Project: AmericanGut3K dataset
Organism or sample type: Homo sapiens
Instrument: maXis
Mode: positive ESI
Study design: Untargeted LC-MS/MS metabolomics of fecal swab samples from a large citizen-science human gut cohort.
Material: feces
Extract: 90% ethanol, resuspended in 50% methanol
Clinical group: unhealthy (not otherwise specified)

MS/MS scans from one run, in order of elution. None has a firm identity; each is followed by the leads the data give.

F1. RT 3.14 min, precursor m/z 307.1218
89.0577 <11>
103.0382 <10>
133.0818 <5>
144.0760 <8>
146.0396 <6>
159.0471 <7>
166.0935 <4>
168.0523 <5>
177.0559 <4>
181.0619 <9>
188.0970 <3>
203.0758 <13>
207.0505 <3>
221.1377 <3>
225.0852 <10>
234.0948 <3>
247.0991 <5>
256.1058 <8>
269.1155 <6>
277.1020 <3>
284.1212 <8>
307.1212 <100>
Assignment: Losses from the precursor: C2H4O2 to 247.0991. Small ions: 144.0760 C5H10N3O2+, 103.0382 C4H7O3+.

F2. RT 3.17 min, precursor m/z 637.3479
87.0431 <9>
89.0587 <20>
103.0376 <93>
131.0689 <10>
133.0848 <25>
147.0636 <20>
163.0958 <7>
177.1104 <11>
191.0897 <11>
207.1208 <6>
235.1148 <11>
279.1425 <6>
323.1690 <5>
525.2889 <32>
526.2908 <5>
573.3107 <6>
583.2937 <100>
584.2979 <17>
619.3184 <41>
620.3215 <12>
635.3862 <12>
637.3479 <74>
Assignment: Small ions: 89.0587 C4H9O2+, 87.0431 C4H7O2+. Possible markers: 89.0587 (polyethylene glycol unit).

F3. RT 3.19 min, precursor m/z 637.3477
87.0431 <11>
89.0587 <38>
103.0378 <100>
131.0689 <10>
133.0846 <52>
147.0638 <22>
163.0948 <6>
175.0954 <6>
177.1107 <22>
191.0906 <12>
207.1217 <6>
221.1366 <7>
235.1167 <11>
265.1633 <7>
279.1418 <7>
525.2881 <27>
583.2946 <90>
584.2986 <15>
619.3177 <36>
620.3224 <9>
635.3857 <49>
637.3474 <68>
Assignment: Small ions: 103.0378 C4H7O3+, 89.0587 C4H9O2+, 87.0431 C4H7O2+. Possible markers: 89.0587 (polyethylene glycol unit). Ranked ion formulas (unconfirmed): C36H49N2O8+ (83% of fragment height).

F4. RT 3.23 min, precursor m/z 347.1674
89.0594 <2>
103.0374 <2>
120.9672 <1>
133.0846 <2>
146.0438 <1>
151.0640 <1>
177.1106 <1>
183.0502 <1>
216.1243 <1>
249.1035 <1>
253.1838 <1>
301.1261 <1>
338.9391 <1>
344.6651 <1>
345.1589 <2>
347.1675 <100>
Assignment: Best ion formula, uncertain: C16H27O8+. May be an in-source fragment.

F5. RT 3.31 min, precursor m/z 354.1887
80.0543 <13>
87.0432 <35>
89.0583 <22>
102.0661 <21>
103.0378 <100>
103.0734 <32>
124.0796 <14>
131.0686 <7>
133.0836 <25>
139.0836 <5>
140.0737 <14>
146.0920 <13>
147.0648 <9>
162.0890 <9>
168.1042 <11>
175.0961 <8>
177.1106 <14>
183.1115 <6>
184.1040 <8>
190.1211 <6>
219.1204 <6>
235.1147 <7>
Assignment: Small ions: 103.0378 C4H7O3+, 87.0432 C4H7O2+.

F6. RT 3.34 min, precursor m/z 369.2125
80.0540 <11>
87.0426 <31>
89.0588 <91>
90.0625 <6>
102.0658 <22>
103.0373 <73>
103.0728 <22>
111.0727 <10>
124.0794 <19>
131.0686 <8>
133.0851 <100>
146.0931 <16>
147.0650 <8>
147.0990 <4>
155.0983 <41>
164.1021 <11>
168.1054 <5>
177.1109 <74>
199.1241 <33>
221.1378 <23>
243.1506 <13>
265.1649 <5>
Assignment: Probably not a sample metabolite as such: magnesium adduct ion, MgC15H36NO5Cl+. Confidence 0.52.

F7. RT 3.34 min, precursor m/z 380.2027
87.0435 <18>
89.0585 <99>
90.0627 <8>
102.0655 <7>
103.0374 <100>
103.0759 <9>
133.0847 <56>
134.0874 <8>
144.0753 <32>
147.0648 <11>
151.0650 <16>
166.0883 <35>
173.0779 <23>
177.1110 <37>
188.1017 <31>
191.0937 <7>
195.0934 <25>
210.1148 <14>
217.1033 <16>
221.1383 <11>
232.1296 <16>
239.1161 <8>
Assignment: Probably not a sample metabolite as such: magnesium adduct ion, MgC17H30N3O5+. Confidence 0.62.

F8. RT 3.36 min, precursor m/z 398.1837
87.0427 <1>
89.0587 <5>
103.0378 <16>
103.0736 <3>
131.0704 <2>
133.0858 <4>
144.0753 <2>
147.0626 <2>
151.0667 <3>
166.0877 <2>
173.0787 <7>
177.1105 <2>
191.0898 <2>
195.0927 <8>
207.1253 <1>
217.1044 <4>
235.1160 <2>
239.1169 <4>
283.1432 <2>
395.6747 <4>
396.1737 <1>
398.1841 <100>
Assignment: Probably not a sample metabolite as such: magnesium adduct ion, MgC18H32NO5S+. Confidence 0.53.

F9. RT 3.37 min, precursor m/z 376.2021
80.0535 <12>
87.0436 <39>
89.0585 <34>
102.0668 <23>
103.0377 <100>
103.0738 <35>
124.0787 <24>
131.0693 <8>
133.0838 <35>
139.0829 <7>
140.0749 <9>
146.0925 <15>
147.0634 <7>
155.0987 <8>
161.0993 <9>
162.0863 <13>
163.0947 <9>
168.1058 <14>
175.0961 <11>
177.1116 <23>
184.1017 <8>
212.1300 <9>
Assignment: Probably not a sample metabolite as such: magnesium adduct ion, MgC13H33N2O7Na+. Confidence 0.59.

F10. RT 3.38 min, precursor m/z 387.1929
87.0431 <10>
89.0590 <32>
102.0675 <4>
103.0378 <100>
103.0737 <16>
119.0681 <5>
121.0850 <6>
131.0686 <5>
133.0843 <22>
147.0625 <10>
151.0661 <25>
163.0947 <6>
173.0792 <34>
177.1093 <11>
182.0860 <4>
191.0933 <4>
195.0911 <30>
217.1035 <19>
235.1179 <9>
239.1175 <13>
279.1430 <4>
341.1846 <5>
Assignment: Probably not a sample metabolite as such: magnesium adduct ion, MgC17H33NO5S+. Confidence 0.57.

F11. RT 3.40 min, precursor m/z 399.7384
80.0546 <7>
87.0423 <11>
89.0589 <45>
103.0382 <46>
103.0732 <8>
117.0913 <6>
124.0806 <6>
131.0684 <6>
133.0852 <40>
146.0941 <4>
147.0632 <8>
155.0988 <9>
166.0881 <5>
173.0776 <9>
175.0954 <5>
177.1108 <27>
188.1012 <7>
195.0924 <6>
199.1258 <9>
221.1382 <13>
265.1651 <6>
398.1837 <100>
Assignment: Small ions: 117.0913 C6H13O2+, 103.0382 C4H7O3+, 89.0589 C4H9O2+. Possible markers: 89.0589 (polyethylene glycol unit).

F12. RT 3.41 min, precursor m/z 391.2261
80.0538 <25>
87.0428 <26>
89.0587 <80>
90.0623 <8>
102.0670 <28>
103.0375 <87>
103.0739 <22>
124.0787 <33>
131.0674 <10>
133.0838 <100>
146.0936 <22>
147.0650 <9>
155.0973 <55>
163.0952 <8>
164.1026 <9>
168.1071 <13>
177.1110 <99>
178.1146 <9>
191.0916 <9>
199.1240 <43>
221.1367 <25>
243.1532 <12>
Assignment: Probably not a sample metabolite as such: magnesium adduct ion, MgC14H36N2O7Na+. Confidence 0.58.

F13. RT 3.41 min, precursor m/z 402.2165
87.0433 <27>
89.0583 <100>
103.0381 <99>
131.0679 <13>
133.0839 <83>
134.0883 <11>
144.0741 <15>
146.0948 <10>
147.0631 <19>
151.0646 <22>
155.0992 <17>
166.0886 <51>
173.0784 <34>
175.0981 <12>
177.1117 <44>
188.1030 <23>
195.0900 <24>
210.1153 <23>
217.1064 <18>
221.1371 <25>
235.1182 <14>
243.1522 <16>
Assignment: Probably not a sample metabolite as such: magnesium adduct ion, MgC12H34N4O9+. Confidence 0.68.

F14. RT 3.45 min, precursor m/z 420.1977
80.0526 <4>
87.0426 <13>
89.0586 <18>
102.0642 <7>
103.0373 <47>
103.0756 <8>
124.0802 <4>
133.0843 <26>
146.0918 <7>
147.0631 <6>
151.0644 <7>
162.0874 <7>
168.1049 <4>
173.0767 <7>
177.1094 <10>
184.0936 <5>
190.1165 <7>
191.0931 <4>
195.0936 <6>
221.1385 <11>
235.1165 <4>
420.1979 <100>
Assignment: Probably not a sample metabolite as such: magnesium adduct ion, MgC16H33N4O5Cl+. Confidence 0.52.

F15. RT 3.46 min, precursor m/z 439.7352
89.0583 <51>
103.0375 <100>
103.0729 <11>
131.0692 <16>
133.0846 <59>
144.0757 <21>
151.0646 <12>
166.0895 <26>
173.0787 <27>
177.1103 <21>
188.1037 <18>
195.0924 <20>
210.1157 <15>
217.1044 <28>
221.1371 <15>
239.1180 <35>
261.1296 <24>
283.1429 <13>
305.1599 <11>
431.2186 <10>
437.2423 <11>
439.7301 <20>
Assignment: Small ions: 144.0757 C5H10N3O2+.
